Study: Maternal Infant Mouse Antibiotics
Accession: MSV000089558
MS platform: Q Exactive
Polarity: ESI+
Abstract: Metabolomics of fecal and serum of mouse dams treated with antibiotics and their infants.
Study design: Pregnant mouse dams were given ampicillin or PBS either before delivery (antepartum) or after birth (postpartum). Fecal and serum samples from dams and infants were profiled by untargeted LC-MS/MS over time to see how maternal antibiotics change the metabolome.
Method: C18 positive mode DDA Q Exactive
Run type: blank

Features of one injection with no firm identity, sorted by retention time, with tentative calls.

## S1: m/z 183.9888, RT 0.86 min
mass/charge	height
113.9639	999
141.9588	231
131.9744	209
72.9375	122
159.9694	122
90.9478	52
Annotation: Likely inorganic or metal-containing ion. Confidence 0.80.

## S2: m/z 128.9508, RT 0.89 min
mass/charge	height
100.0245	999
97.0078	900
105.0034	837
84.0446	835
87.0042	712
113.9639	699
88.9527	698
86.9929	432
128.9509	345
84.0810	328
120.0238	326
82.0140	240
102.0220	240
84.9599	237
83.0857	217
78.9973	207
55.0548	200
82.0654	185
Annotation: Neutral losses: CO2 to 84.9599. Formula: undetermined. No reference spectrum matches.

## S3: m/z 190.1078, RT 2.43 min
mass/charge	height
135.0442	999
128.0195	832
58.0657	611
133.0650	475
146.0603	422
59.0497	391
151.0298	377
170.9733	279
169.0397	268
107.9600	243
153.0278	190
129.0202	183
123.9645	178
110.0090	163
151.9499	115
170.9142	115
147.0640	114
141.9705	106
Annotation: Ion formula probably C8H16NO4+. Another ion of the same compound would help confirm this. Much of the strong signal is not assigned to this ion.

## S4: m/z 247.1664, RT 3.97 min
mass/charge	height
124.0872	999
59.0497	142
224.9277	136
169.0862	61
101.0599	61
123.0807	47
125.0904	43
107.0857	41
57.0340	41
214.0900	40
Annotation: Ion formula probably C12H19N6+. A better scan would help confirm this. Confidence 0.85.
Peak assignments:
- 107.0857 C8H11+ (C4H8N6 lost)
- 124.0872 C6H10N3+ (C6H9N3 lost)

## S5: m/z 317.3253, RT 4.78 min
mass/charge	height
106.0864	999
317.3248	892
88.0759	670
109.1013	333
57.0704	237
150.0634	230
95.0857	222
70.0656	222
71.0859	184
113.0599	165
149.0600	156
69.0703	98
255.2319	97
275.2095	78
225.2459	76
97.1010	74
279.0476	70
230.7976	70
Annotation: Fragments with one fitting formula: 113.0599 C6H9O2+, 109.1013 C8H13+, 106.0864 C4H12NO2+, 97.1010 C7H13+, 95.0857 C7H11+, 88.0759 C4H10NO+, 71.0859 C5H11+, 70.0656 C4H8N+, 69.0703 C5H9+, 57.0704 C4H9+. Formula: undetermined. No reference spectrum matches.

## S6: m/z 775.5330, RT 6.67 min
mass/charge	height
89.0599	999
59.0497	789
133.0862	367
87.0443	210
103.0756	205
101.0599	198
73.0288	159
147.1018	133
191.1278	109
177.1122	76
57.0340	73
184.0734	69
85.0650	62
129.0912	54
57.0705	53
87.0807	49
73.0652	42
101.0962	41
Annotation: Fragments with one fitting formula: 147.1018 C7H15O3+, 133.0862 C6H13O3+, 129.0912 C7H13O2+, 103.0756 C5H11O2+, 101.0599 C5H9O2+, 89.0599 C4H9O2+, 87.0443 C4H7O2+, 85.0650 C5H9O+, 73.0288 C3H5O2+, 59.0497 C3H7O+, 57.0705 C4H9+, 57.0340 C3H5O+. Formula: undetermined. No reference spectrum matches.

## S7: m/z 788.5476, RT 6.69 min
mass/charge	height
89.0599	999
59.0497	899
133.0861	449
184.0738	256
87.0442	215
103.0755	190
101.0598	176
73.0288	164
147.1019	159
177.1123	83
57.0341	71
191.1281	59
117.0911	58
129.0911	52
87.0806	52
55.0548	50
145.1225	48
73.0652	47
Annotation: Fragments with one fitting formula: 147.1019 C7H15O3+, 133.0861 C6H13O3+, 129.0911 C7H13O2+, 117.0911 C6H13O2+, 103.0755 C5H11O2+, 101.0598 C5H9O2+, 89.0599 C4H9O2+, 87.0806 C5H11O+, 87.0442 C4H7O2+, 73.0288 C3H5O2+, 59.0497 C3H7O+, 57.0341 C3H5O+. Formula: undetermined. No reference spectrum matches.

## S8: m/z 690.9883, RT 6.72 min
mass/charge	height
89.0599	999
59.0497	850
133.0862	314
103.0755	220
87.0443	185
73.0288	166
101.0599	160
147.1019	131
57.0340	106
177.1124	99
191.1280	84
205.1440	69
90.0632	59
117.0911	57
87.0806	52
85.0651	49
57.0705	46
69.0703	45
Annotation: Fragments with one fitting formula: 147.1019 C7H15O3+, 133.0862 C6H13O3+, 117.0911 C6H13O2+, 103.0755 C5H11O2+, 101.0599 C5H9O2+, 89.0599 C4H9O2+, 87.0806 C5H11O+, 87.0443 C4H7O2+, 73.0288 C3H5O2+, 59.0497 C3H7O+, 57.0340 C3H5O+. Formula: undetermined. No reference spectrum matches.

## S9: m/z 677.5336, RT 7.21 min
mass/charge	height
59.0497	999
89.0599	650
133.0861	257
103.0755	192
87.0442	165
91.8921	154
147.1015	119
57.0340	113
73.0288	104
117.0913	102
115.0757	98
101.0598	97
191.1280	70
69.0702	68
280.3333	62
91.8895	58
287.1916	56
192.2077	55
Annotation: Ion formula probably C39H74NaO7+.
Peak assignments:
- 57.0340 C3H5O+
- 59.0497 C3H7O+
- 69.0702 C5H9+
- 73.0288 C3H5O2+
- 87.0442 C4H7O2+
- 101.0598 C5H9O2+
- 103.0755 C5H11O2+
- 115.0757 C6H11O2+
- 117.0913 C6H13O2+
- 147.1015 C7H15O3+
- 191.1280 C9H19O4+

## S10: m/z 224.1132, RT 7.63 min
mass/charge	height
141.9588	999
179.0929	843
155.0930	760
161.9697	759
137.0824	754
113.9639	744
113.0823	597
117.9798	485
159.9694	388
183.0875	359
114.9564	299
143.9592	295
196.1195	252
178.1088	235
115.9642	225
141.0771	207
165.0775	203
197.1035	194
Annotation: Neutral losses: HCN to 197.1035, CH2O2 to 178.1088. Fragments with one fitting formula: 155.0930 C6H11N4O+, 141.0771 C5H9N4O+, 137.0824 C6H9N4+, 113.0823 C4H9N4+. Formula: undetermined. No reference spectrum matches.
